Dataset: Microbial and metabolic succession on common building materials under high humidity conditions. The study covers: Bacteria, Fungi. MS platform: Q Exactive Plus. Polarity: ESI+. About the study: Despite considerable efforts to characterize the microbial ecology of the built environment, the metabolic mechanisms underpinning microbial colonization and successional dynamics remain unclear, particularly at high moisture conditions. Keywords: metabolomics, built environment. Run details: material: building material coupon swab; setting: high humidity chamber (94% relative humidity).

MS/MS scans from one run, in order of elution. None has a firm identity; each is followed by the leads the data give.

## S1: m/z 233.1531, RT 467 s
217.107:10000 156.080:7710 233.152:6064 [C15H21O2+ (precursor)] 130.065:5889 173.081:5571 81.070:4597 [C6H9+] 133.101:3987 [C10H13+] 215.145:3711 111.044:3672 [C6H7O2+] 145.100:3284 [C11H13+ (C4H8O2 lost)] 179.107:3228 [C11H15O2+ (C4H6 lost)] 95.086:3018 [C7H11+] 155.070:2842 123.080:2773 [C8H11O+] 151.111:2681 [C10H15O+ (C5H6O lost)] 109.102:2524 [C8H13+] 147.080:2524 [C10H11O+ (C5H10O lost)] 174.091:2473 187.148:2432 [C14H19+ (CH2O2 lost)] 107.085:2275 [C8H11+] 119.086:2058 [C9H11+] 93.070:1877 [C7H9+] 181.086:1865 127.112:1859 [C8H15O+] 69.070:1060 [C5H9+] 101.060:1032 [C5H9O2+] 105.070:1000 [C8H9+] 161.096:997 [C11H13O+ (C4H8O lost)]
Interpretation: Tentative composition C15H21O2+.

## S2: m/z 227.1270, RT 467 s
227.126:10000 [C12H19O4+ (precursor)] 109.101:6299 [C8H13+] 125.096:5825 [C8H13O+] 107.085:3682 [C8H11+] 171.102:3049 [C9H15O3+ (C3H4O lost)] 114.091:2986 151.111:2971 [C10H15O+ (C2H4O3 lost)] 97.102:2788 [C7H13+] 121.101:2603 [C9H13+] 167.070:2472 [C9H11O3+ (C3H8O lost)] 93.070:2391 [C7H9+] 67.055:2117 [C5H7+] 135.080:2026 [C9H11O+ (C3H8O3 lost)] 125.060:1964 [C7H9O2+] 95.086:1875 [C7H11+] 81.070:1854 [C6H9+] 163.111:1799 [C11H15O+ (CH2O2 + H2O lost)] 209.154:1665 153.091:1647 [C9H13O2+ (C3H6O2 lost)] 123.080:1603 [C8H11O+] 69.070:1572 [C5H9+] 163.939:1562 111.044:1559 [C6H7O2+] 191.107:1543 [C12H15O2+ (2 H2O lost)] 149.132:1478 [C11H17+ (CH2O4 lost)] 149.096:1423 [C10H13O+ (C2H6O3 lost)] 149.059:1416 [C9H9O2+ (C3H10O2 lost)] 173.132:1400
Interpretation: Likely formula C12H18O4 ([M+H]+, ion C12H19O4+).
Structure candidates for C12H18O4 [M+H]+, most likely first: 0.13 C#CCOC(=O)CCCCCCCC(=O)O (in silico) | 0.87 other

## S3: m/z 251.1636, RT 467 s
149.023:10000 81.070:6714 [C6H9+] 135.116:5649 [C10H15+] 59.050:3857 [C3H7O+] 107.086:3459 [C8H11+] 179.106:3159 [C11H15O2+ (C4H8O lost)] 93.070:2522 [C7H9+] 101.060:2437 [C5H9O2+] 145.101:2258 [C11H13+] 95.086:1721 [C7H11+] 233.152:1674 [C15H21O2+ (H2O lost)] 121.101:1592 [C9H13+] 109.101:1573 [C8H13+] 133.101:1573 [C10H13+] 119.086:1512 [C9H11+] 163.112:1298 [C11H15O+ (C4H8O2 lost)] 105.070:1116 [C8H9+] 180.110:1019 181.122:1006 [C11H17O2+ (C4H6O lost)] 233.081:994 137.096:972 [C9H13O+] 123.080:972 [C8H11O+] 187.148:581 [C14H19+ (CH2O2 + H2O lost)] 120.057:544 79.055:532 [C6H7+] 150.027:515 121.065:515 [C8H9O+] 161.096:513 [C11H13O+ (C4H10O2 lost)]
Interpretation: Likely formula C15H22O3 ([M+H]+, ion C15H23O3+).
